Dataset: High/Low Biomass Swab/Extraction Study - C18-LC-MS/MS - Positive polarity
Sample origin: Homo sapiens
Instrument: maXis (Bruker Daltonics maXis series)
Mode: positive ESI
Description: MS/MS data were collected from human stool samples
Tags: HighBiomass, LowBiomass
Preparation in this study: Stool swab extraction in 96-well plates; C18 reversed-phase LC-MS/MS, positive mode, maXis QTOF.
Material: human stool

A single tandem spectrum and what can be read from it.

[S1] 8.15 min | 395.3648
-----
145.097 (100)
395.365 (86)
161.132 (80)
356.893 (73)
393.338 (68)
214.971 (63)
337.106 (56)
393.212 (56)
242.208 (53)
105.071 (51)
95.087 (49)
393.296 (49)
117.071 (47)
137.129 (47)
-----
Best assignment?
Ion formula probably C29H47+. A better scan would help confirm this. Some main peaks are unassigned, so the spectrum may be mixed.
